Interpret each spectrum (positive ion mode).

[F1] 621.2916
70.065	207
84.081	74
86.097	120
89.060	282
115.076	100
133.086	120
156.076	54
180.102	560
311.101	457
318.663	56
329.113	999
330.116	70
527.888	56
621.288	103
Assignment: Fragments with one fitting formula: 133.086 C6H13O3+, 115.076 C6H11O2+, 89.060 C4H9O2+, 86.097 C5H12N+, 84.081 C5H10N+, 70.065 C4H8N+. It comes off at 4.1 min.

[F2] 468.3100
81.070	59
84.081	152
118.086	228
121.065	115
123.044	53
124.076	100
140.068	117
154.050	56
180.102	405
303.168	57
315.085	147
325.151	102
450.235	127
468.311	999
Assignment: Likely formula C27H43NO4 ([M+Na]+, ion C27H43NNaO4+). Class: Steroids and steroid derivatives. Another ion of the same compound would help confirm this. (p = 0.80). It comes off at 4.1 min.
Peaks:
- 468.311 = precursor
- 180.102 = C10H14NO2+
- 154.050 = C7H8NO3+
- 140.068 = C5H11NNaO2+
- 124.076 = C7H10NO+
- 123.044 = C7H7O2+
- 121.065 = C8H9O+
- 118.086 = C5H12NO2+
- 84.081 = C5H10N+
- 81.070 = C6H9+

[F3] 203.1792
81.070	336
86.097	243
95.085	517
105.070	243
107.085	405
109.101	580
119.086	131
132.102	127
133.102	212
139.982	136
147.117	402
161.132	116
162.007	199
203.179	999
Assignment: Neutral losses: C3H6 to 161.132, C4H8 to 147.117. Fragments with one fitting formula: 161.132 C12H17+, 147.117 C11H15+, 133.102 C10H13+, 119.086 C9H11+, 109.101 C8H13+, 107.085 C8H11+, 105.070 C8H9+, 95.085 C7H11+, 81.070 C6H9+. It comes off at 4.2 min.

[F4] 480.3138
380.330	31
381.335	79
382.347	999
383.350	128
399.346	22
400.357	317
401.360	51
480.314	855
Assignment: Likely formula C27H45NO4S ([M+H]+, ion C27H46NO4S+). Class: Steroids and steroid derivatives. (p = 0.78). It comes off at 4.2 min.
Peaks:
- 480.314 = precursor
- 400.357 = C27H46NO+ loss of SO3
- 382.347 = C27H44N+ loss of H2O4S
- 381.335 = C24H45O3+ loss of C3HNOS

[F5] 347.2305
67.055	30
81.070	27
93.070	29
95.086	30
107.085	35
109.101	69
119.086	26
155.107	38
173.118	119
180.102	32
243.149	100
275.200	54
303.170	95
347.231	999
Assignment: Fragments with one fitting formula: 173.118 C9H17O3+, 155.107 C9H15O2+, 119.086 C9H11+, 109.101 C8H13+, 107.085 C8H11+, 95.086 C7H11+, 93.070 C7H9+, 81.070 C6H9+, 67.055 C5H7+. It comes off at 4.2 min.

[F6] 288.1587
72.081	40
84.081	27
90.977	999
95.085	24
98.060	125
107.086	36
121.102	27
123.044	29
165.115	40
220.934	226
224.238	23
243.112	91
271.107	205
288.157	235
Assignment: Likely formula C17H21NO3 ([M+H]+, ion C17H22NO3+). Much of the strong signal is not assigned to this ion. It comes off at 4.2 min.

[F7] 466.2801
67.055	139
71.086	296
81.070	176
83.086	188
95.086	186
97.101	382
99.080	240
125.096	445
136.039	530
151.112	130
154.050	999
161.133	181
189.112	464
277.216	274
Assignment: Likely formula C25H39NO7 ([M+H]+, ion C25H40NO7+). (p = 0.76). It comes off at 4.2 min.
Peaks:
- 277.216 = C18H29O2+ loss of C7H11NO5
- 189.112 = C9H17O4+
- 161.133 = C12H17+
- 154.050 = C7H8NO3+
- 151.112 = C10H15O+
- 136.039 = C7H6NO2+
- 125.096 = C8H13O+
- 99.080 = C6H11O+
- 97.101 = C7H13+
- 95.086 = C7H11+
- 83.086 = C6H11+
- 81.070 = C6H9+
- 71.086 = C5H11+
- 67.055 = C5H7+

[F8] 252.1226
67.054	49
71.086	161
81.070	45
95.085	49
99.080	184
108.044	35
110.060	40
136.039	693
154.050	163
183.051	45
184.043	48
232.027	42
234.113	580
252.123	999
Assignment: Likely formula C13H17NO4 ([M+H]+, ion C13H18NO4+). Class: Benzene and substituted derivatives. (p = 0.95). It comes off at 4.2 min.
Possible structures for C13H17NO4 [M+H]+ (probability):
- 2-hydroxy-5-(3-methylpentanoylamino)benzoic acid, CCC(C)CC(=O)Nc1ccc(O)c(C(=O)O)c1 0.18
- 5-(hexanoylamino)-2-hydroxybenzoic acid, CCCCCC(=O)Nc1ccc(O)c(C(=O)O)c1 0.14
- other 0.68
Peaks:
- 252.123 = precursor
- 234.113 = C13H16NO3+ loss of H2O
- 154.050 = C7H8NO3+ loss of C6H10O
- 136.039 = C7H6NO2+ loss of C6H12O2
- 110.060 = C6H8NO+ loss of C7H10O3
- 108.044 = C6H6NO+ loss of C7H12O3
- 99.080 = C6H11O+ loss of C7H7NO3
- 95.085 = C7H11+ loss of C6H7NO4
- 81.070 = C6H9+ loss of C7H9NO4
- 71.086 = C5H11+ loss of C8H7NO4
- 67.054 = C5H7+ loss of C8H11NO4

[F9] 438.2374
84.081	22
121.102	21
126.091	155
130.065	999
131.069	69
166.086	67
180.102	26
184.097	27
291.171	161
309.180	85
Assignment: Likely formula C25H31N3O4 ([M+H]+, ion C25H32N3O4+). (p = 0.75). It comes off at 4.2 min.
Peaks:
- 309.180 = C16H25N2O4+ loss of C9H7N
- 291.171 = C16H23N2O3+ loss of C9H9NO
- 166.086 = C9H12NO2+
- 130.065 = C9H8N+
- 126.091 = C7H12NO+

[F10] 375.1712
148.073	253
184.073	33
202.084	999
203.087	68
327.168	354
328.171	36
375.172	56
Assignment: Neutral losses: CH4S to 327.168. Candidate ion formulas, none certain: C18H28N2NaO3S+ 0.15. It comes off at 4.3 min.

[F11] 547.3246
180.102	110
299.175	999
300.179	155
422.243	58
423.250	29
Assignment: Likely formula C32H42N4O4 ([M+H]+, ion C32H43N4O4+). (p = 0.78). It comes off at 4.3 min.
Peaks:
- 422.243 = C25H32N3O3+ loss of C7H11NO
- 299.175 = C18H23N2O2+
- 180.102 = C10H14NO2+

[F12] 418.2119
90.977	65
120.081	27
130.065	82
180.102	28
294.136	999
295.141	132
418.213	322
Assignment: Fragments with one fitting formula: 130.065 C9H8N+. Candidate ion formulas, none certain: C25H28N3O3+ 0.33. It comes off at 4.3 min.

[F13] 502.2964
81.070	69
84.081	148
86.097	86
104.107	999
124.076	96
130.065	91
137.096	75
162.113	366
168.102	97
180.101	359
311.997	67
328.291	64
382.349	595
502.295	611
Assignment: Fragments with one fitting formula: 162.113 C7H16NO3+, 137.096 C9H13O+, 130.065 C9H8N+, 124.076 C7H10NO+, 104.107 C5H14NO+, 86.097 C5H12N+, 84.081 C5H10N+, 81.070 C6H9+. Candidate ion formulas, none certain: C29H44NO4S+ 0.15. It comes off at 4.3 min.

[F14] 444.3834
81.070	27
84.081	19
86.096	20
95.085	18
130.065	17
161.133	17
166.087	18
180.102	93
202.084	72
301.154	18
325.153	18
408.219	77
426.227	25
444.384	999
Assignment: Fragments with one fitting formula: 166.087 C9H12NO2+, 161.133 C12H17+, 130.065 C9H8N+, 95.085 C7H11+, 86.096 C5H12N+, 84.081 C5H10N+, 81.070 C6H9+. It comes off at 4.3 min.

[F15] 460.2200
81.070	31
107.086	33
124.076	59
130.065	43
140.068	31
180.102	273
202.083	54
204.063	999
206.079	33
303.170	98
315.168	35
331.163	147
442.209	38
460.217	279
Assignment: Likely formula C25H31N3O4 ([M+Na]+, ion C25H31N3NaO4+). (p = 0.77). It comes off at 4.4 min.
Peaks:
- 460.217 = precursor
- 331.163 = C16H24N2NaO4+ loss of C9H7N
- 303.170 = C17H23N2O3+ loss of C8H8NNaO
- 204.063 = C9H11NNaO3+
- 180.102 = C10H14NO2+
- 130.065 = C9H8N+
- 124.076 = C7H10NO+

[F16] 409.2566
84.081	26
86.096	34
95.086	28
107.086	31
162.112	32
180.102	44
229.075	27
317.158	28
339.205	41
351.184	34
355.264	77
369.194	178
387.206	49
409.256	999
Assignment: Fragments with one fitting formula: 162.112 C7H16NO3+, 107.086 C8H11+, 95.086 C7H11+, 86.096 C5H12N+, 84.081 C5H10N+. It comes off at 4.4 min.

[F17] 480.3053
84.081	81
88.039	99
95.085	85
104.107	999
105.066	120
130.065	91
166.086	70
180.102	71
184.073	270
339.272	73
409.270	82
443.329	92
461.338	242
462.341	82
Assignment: Fragments with one fitting formula: 130.065 C9H8N+, 105.066 C3H9N2O2+, 104.107 C5H14NO+, 95.085 C7H11+, 88.039 C3H6NO2+, 84.081 C5H10N+. It comes off at 4.4 min.

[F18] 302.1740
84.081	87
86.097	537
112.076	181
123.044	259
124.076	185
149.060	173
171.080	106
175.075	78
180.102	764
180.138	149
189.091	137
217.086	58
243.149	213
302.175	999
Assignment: Likely formula C18H23NO3 ([M+H]+, ion C18H24NO3+). (p = 0.75). It comes off at 4.4 min.
Possible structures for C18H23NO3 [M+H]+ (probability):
- O=C(C=CC=CCCc1ccc(O)c(O)c1)N1CCCCC1 (in silico) 0.19
- other 0.81
Peaks:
- 302.175 = precursor
- 217.086 = C13H13O3+ loss of C5H11N
- 189.091 = C12H13O2+ loss of C6H11NO
- 180.138 = C11H18NO+ loss of C7H6O2
- 180.102 = C10H14NO2+ loss of C8H10O
- 175.075 = C11H11O2+ loss of C7H13NO
- 171.080 = C12H11O+ loss of C6H13NO2
- 149.060 = C9H9O2+ loss of C9H15NO
- 124.076 = C7H10NO+ loss of C11H14O2
- 123.044 = C7H7O2+ loss of C11H17NO
- 112.076 = C6H10NO+ loss of C12H14O2
- 86.097 = C5H12N+
- 84.081 = C5H10N+

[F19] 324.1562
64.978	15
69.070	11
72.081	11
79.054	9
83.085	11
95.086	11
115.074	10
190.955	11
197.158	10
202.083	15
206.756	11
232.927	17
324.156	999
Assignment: Likely formula C18H23NO3 ([M+Na]+, ion C18H23NNaO3+). Another ion of the same compound would help confirm this. (p = 0.86). It comes off at 4.4 min.
Peaks:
- 324.156 = precursor
- 202.083 = C10H13NNaO2+ loss of C8H10O
- 115.074 = C6H11O2+
- 95.086 = C7H11+
- 83.085 = C6H11+
- 79.054 = C6H7+
- 72.081 = C4H10N+
- 69.070 = C5H9+

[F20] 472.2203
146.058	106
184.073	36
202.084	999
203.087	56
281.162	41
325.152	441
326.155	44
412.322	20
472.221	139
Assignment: Candidate ion formulas, none certain: C26H31N3NaO4+ 0.20. It comes off at 4.5 min.

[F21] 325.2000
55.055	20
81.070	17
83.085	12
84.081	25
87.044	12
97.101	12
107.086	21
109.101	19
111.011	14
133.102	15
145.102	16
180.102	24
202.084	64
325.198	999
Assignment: Fragments with one fitting formula: 145.102 C11H13+, 133.102 C10H13+, 109.101 C8H13+, 107.086 C8H11+, 97.101 C7H13+, 87.044 C4H7O2+, 84.081 C5H10N+, 83.085 C6H11+, 81.070 C6H9+, 55.055 C4H7+. It comes off at 4.5 min.

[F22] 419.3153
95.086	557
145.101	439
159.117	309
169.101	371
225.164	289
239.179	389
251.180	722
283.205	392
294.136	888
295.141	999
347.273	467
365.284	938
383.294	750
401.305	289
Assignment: Ion formula probably C26H43O4+. (p = 0.89). It comes off at 4.5 min.
Possible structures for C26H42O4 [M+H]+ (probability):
- Maxacalcitol, C=C1C(=CC=C2CCCC3(C)C2CCC3C(C)OCCC(C)(C)O)CC(O)CC1O 0.23
- 24-northornasterol A, CC(C)C(=O)CC(C)(O)C1CCC2C3CC(O)C4CC(O)CCC4(C)C3=CCC21C 0.06
- C=C1C(=CC=C2CCCC3(C)C2CCC3C(C)(O)CCC(C)(C)O)CC(O)CC1O 0.04
- other 0.67
Peaks:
- 401.305 = C26H41O3+ loss of H2O
- 383.294 = C26H39O2+ loss of 2 H2O
- 365.284 = C26H37O+ loss of 3 H2O
- 347.273 = C26H35+ loss of H8O4
- 225.164 = C17H21+ loss of C9H22O4
- 169.101 = C13H13+
- 159.117 = C12H15+
- 145.101 = C11H13+
- 95.086 = C7H11+

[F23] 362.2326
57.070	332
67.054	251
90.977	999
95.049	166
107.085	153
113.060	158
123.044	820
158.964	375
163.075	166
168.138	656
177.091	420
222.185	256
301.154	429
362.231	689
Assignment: Likely formula C21H31NO4 ([M+H]+, ion C21H32NO4+). (p = 0.75). It comes off at 4.5 min.
Peaks:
- 362.231 = precursor
- 222.185 = C14H24NO+ loss of C7H8O3
- 177.091 = C11H13O2+ loss of C10H19NO2
- 168.138 = C10H18NO+ loss of C11H14O3
- 163.075 = C10H11O2+ loss of C11H21NO2
- 123.044 = C7H7O2+
- 113.060 = C6H9O2+
- 107.085 = C8H11+
- 95.049 = C6H7O+
- 67.054 = C5H7+
- 57.070 = C4H9+

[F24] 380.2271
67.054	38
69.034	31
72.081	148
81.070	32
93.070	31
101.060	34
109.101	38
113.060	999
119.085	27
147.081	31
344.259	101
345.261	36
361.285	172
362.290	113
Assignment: Fragments with one fitting formula: 113.060 C6H9O2+, 72.081 C4H10N+. Candidate ion formulas, none certain: C17H34NO8+ 0.28. It comes off at 4.5 min.

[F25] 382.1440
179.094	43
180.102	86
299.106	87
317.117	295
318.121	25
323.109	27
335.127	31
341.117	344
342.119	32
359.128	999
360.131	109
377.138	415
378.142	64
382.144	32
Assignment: Ion formula probably C25H20NO3+. Much of the strong signal is not assigned to this ion. It comes off at 4.6 min.

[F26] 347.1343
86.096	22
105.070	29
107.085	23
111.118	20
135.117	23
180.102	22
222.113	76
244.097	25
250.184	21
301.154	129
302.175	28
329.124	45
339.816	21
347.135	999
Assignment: Neutral losses: H2O to 329.124. Fragments with one fitting formula: 135.117 C10H15+, 107.085 C8H11+, 105.070 C8H9+, 86.096 C5H12N+. It comes off at 4.6 min.

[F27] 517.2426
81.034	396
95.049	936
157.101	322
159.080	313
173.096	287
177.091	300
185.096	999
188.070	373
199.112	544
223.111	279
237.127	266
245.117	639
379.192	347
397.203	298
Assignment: Likely formula C28H36O9 ([M+H]+, ion C28H37O9+). (p = 0.79). It comes off at 4.6 min.
Peaks:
- 397.203 = C24H29O5+ loss of C4H8O4
- 379.192 = C24H27O4+ loss of C4H10O5
- 245.117 = C15H17O3+
- 237.127 = C17H17O+
- 223.111 = C16H15O+
- 199.112 = C14H15O+
- 185.096 = C13H13O+
- 177.091 = C11H13O2+
- 173.096 = C12H13O+
- 159.080 = C11H11O+
- 157.101 = C12H13+
- 95.049 = C6H7O+
- 81.034 = C5H5O+

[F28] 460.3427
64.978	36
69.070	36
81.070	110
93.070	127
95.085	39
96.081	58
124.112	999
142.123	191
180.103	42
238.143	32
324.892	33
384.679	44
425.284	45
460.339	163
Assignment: Candidate ion formulas, none certain: C28H46NO4+ 0.69. If C28H46NO4+: fragment formulas: 180.103 C10H14NO2+, 142.123 C8H16NO+, 124.112 C8H14N+, 96.081 C6H10N+, 93.070 C7H9+, 81.070 C6H9+. It comes off at 4.6 min.

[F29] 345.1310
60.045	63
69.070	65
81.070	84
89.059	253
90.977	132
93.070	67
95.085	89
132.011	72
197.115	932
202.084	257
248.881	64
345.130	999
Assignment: Ion formula probably C17H22NaO6+. (p = 0.76). It comes off at 4.6 min.
Peaks:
- 345.130 = precursor
- 197.115 = C9H18NaO3+ loss of C8H4O3
- 95.085 = C7H11+
- 93.070 = C7H9+
- 89.059 = C4H9O2+
- 81.070 = C6H9+
- 69.070 = C5H9+

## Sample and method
Species: Homo sapiens
Instrument: Q Exactive
Study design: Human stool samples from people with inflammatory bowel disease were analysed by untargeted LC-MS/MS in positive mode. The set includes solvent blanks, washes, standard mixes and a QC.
Preparation in this study: Stool (about 30 mg) extracted; C18 reversed-phase LC-MS/MS, positive mode, Q Exactive; 5 µL injection.
Clinical group: inflammatory bowel disease
Material: feces
Method: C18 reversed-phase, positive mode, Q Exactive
Study: SEED - Hyperbaric
